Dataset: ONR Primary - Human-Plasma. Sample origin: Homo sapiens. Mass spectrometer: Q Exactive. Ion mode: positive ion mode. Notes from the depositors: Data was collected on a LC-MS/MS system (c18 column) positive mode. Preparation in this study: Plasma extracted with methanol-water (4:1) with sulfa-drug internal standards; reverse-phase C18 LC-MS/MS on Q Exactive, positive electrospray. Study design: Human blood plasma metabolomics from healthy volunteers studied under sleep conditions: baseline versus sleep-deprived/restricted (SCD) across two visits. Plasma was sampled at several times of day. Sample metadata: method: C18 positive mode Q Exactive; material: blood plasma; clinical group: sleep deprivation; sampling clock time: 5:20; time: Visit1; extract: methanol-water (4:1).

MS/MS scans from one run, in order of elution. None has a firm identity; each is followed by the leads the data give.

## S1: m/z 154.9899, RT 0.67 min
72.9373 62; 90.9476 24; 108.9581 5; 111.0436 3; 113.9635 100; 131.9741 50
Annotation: Likely inorganic or metal-containing ion. Confidence 0.80.

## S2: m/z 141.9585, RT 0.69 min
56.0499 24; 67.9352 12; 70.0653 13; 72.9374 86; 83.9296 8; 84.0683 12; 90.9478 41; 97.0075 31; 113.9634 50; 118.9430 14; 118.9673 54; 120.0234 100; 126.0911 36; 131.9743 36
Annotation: Likely inorganic or metal-containing ion. Confidence 0.80.

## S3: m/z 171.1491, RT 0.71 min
72.0446 58 [C3H6NO+ loss of C6H13N]; 83.0856 18 [C6H11+ loss of C3H8N2O]; 89.0709 72 [C3H9N2O+ loss of C6H10]; 89.9396 6; 107.9505 7; 109.0765 5 [C6H9N2+ loss of C3H10O]; 116.9716 4; 125.9606 7; 130.9660 23; 143.0816 10; 148.0178 6; 148.9771 53; 171.1490 100 [precursor]
Annotation: [M+H]+ of C9H18N2O; best candidate, uncertain: 3-Cyclohexyl-1,1-dimethylurea, CN(C)C(=O)NC1CCCCC1. Confidence 0.59.
Ranked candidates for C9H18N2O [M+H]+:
3-Cyclohexyl-1,1-dimethylurea, CN(C)C(=O)NC1CCCCC1, p=59%
none of these, p=41%

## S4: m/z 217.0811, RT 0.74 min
56.0499 11 [C3H6N+ loss of C5H7NO5]; 58.0655 7 [C3H8N+ loss of C5H5NO5]; 70.0651 4 [C4H8N+ loss of C4H5NO5]; 102.0549 100 [C4H8NO2+ loss of C4H5NO3]; 130.0495 11 [C5H8NO3+ loss of C3H5NO2]; 143.0815 20 [C6H11N2O2+ loss of C2H2O3]; 171.0772 8 [C7H11N2O3+ loss of CH2O2]; 186.8909 5; 189.0867 74 [C7H13N2O4+ loss of CO]; 205.0417 5; 217.0842 9 [precursor]
Annotation: Likely formula C8H12N2O5 ([M+H]+, ion C8H13N2O5+). Class: Carboxylic acids and derivatives. Confidence 0.80.
Ranked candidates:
2-[4-(carboxymethyl)-3-oxopiperazin-1-yl]acetic acid, O=C(O)CN1CCN(CC(=O)O)C(=O)C1 as [M+H]+, p=29%
Ethylenediaminetriacetic acid, O=C(O)CNCCN(CC(=O)O)CC(=O)O as [M+H-H2O]+, p=18%
none of these, p=53%

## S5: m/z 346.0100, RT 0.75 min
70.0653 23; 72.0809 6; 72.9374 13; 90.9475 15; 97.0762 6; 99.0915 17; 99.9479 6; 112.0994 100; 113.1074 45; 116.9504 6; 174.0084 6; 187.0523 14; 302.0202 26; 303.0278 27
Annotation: Likely iron adduct ion: FeC10H14N2O8+. Confidence 0.61.

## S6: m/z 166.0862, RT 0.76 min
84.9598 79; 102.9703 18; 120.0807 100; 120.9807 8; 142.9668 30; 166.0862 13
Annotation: Likely Phenylalanine, NC(Cc1ccccc1)C(=O)O (C9H11NO2, [M+H]+). Some main peaks are unassigned, so the spectrum may be mixed.

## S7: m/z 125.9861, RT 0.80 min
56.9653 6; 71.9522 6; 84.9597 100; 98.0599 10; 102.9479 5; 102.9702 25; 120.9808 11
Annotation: Likely calcium adduct ion: CaC3H4NO2+. Confidence 0.65.

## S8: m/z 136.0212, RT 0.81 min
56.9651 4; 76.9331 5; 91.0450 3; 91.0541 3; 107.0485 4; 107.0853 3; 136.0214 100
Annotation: Likely inorganic or metal-containing ion. A better scan would help confirm this. Confidence 0.78.

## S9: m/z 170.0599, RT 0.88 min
72.9371 1; 88.9684 1; 89.0709 2; 96.0682 2; 109.0758 3; 115.0542 11 [C9H7+ loss of C2HNO]; 124.0868 1; 126.1024 1; 128.9504 8; 142.0650 18 [C10H8N+ loss of CO]; 146.9612 6; 148.0184 1; 160.0757 1; 170.0599 100 [precursor]
Annotation: [M+H-H2O]+ of C11H9NO2; best candidate, uncertain: Indoleacrylic acid, O=C(O)C=Cc1c[nH]c2ccccc12. Confidence 0.59.
Ranked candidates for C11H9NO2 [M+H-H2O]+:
Indoleacrylic acid, O=C(O)C=Cc1c[nH]c2ccccc12, p=59%
3-amino-2-naphthoic acid, Nc1cc2ccccc2cc1C(=O)O, p=8%
none of these, p=33%

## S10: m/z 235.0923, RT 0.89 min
56.0499 24 [C3H6N+ loss of C5H9NO6]; 86.0601 4; 102.0548 100 [C4H8NO2+ from *CCNCC(=O)O]; 114.0548 4 [C5H8NO2+ loss of C3H7NO4]; 132.0653 28 [C5H10NO3+ loss of C3H5NO3]; 143.0811 4; 160.0603 38 [C6H10NO4+ from *CCN(CC(=O)O)CC(=O)O]; 189.0867 20 [C7H13N2O4+ loss of CH2O2]; 217.0820 11 [C8H13N2O5+ loss of H2O]; 235.0919 21 [precursor]
Annotation: Likely Ethylenediaminetriacetic acid, O=C(O)CNCCN(CC(=O)O)CC(=O)O (C8H14N2O6, [M+H]+). Class: Carboxylic acids and derivatives. Confidence 0.71.
Ranked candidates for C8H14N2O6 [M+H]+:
Ethylenediaminetriacetic acid, O=C(O)CNCCN(CC(=O)O)CC(=O)O, p=71%
none of these, p=29%

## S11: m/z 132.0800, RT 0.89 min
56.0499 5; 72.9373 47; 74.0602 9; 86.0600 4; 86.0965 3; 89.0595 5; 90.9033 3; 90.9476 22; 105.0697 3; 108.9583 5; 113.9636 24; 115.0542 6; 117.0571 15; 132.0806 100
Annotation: The ion is C9H10N+.

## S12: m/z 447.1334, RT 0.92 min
68.0174 5; 77.0104 5; 106.0849 6; 192.0325 7; 261.0545 100 [C17H9O3+ loss of C11H10N2O]; 279.0646 28 [C17H11O4+ loss of C11H8N2]; 316.0587 8; 447.1331 11 [precursor]
Annotation: Tentative composition C28H19N2O4+. A better scan would help confirm this. Confidence 0.80.

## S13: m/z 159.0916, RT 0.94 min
60.0448 4; 74.0602 6; 86.0600 13; 88.0393 6; 102.0549 5; 114.0549 8; 115.0542 3 [C9H7+ loss of CH4N2]; 117.0573 3; 130.0650 14 [C9H8N+ loss of CH3N]; 132.0657 23; 132.0806 71 [C9H10N+ loss of HCN]; 133.0841 4; 142.0650 10 [C10H8N+ loss of NH3]; 159.0916 100 [precursor]
Annotation: Likely formula C10H10N2 ([M+H]+, ion C10H11N2+). Confidence 0.73.
Ranked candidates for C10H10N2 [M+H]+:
1,2,3,4-tetrahydropyrrolo[2,3-b]indole, c1ccc2c3c([nH]c2c1)NCC3, p=7%
3-(aziridin-2-yl)-1H-indole, c1ccc2c(C3CN3)c[nH]c2c1, p=5%
2-(1H-indol-3-yl)ethanimine, N=CCc1c[nH]c2ccccc12, p=4%
none of these, p=84%

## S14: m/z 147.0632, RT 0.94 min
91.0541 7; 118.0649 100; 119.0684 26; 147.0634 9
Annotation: No confident match or formula.

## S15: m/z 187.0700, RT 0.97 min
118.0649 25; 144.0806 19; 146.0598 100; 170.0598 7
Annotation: Small ions: 118.0649 C8H8N+.

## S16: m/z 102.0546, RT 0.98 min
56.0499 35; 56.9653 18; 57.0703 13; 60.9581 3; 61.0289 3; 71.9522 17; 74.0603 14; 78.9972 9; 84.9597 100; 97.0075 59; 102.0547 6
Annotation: Likely formula C4H7NO2 ([M+H]+, ion C4H8NO2+). Some main peaks are unassigned, so the spectrum may be mixed.

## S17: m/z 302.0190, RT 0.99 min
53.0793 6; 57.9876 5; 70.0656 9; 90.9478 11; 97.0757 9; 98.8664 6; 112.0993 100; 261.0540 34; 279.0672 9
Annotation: Small ions: 97.0757 C5H9N2+, 70.0656 C4H8N+.

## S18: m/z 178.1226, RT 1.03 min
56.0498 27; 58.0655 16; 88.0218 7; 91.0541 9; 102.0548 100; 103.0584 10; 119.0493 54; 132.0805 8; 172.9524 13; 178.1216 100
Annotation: Tentative composition C11H16NO+.

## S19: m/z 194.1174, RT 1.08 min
58.0655 21 [C3H8N+ loss of C8H8O2]; 107.0491 4 [C7H7O+ loss of C4H9NO]; 135.0438 64 [C8H7O2+ loss of C3H9N]; 176.1066 3 [C11H14NO+ loss of H2O]; 194.1173 100 [precursor]
Annotation: [M]+ of C11H16NO2; a weak lead is (4-carboxyphenyl)methyl-trimethylazanium, C[N+](C)(C)Cc1ccc(C(=O)O)cc1 or something close to it. Confidence 0.52.
Ranked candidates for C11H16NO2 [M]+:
(4-carboxyphenyl)methyl-trimethylazanium, C[N+](C)(C)Cc1ccc(C(=O)O)cc1, p=40%
(3-carboxyphenyl)methyl-trimethylazanium, C[N+](C)(C)Cc1cccc(C(=O)O)c1, p=6%
none of these, p=54%

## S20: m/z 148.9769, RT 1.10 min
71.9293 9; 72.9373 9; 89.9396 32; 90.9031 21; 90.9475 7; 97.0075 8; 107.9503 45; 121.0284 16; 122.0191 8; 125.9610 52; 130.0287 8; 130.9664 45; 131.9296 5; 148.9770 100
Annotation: Likely inorganic or metal-containing ion. Confidence 0.80.

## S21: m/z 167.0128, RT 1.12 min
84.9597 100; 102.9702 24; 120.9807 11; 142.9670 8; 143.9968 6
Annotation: Likely inorganic or metal-containing ion. Confidence 0.80.

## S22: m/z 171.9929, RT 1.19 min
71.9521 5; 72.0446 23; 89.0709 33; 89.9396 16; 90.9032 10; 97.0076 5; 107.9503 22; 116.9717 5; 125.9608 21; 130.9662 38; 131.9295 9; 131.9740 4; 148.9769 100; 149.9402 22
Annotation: Likely inorganic or metal-containing ion. Confidence 0.80.

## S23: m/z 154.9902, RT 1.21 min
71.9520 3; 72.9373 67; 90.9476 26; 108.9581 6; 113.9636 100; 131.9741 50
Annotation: Likely inorganic or metal-containing ion. Confidence 0.80.

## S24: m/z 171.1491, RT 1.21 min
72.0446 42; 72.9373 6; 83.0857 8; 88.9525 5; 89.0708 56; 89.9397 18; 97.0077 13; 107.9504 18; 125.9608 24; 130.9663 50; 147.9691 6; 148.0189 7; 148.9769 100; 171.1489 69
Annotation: Tentative composition C9H19N2O+. Some main peaks are unassigned, so the spectrum may be mixed.

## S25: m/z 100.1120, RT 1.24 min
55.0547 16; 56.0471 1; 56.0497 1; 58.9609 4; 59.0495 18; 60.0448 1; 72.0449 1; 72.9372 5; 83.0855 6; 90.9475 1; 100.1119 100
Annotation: The ion is C6H14N+.

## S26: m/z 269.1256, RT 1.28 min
56.9469 5; 182.0577 75 [C10H9NNaO+ loss of C4H9NO]; 210.0522 100 [C11H9NNaO2+ loss of C3H9N]; 251.1471 5; 269.1262 26 [precursor]
Annotation: Tentative composition C14H18N2NaO2+. Confidence 0.60.

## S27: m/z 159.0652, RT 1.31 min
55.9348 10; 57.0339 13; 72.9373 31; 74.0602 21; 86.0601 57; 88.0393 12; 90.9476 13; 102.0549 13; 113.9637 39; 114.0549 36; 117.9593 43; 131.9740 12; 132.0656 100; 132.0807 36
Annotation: Tentative composition C7H11O4+. This spectrum alone may not be enough to confirm it. Some main peaks are unassigned, so the spectrum may be mixed.

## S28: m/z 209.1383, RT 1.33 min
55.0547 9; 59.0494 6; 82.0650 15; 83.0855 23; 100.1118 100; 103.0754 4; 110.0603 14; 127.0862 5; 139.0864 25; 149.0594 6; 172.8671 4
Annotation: The ion is C9H21O5+. Some main peaks are unassigned, so the spectrum may be mixed.

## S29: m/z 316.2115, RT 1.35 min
84.0809 5 [C5H10N+]; 85.0644 4 [C5H9O+]; 97.0909 4; 102.0914 7 [C5H12NO+]; 123.1159 3; 123.1312 4; 159.0645 29 [C7H11O4+ loss of C9H19NO]; 176.0916 22 [C7H14NO4+ loss of C9H16O]; 199.1373 4; 216.1230 90 [C10H18NO4+ loss of C6H12O]; 217.1278 4; 256.0959 3; 316.2113 100 [precursor]
Annotation: [M+H]+ of C16H29NO5; best candidate, uncertain: COC(=O)CCC(=O)OCCN1C(C)(C)CC(O)CC1(C)C. Confidence 0.64.
Ranked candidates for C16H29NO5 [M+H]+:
COC(=O)CCC(=O)OCCN1C(C)(C)CC(O)CC1(C)C, p=64%
C=C(CC(=O)OC)OOCCN1C(C)(C)CC(O)CC1(C)C, p=6%
COC(=O)CCC(=O)OCCN1C(C)(C)CCC(O)C1(C)C, p=3%
none of these, p=27%
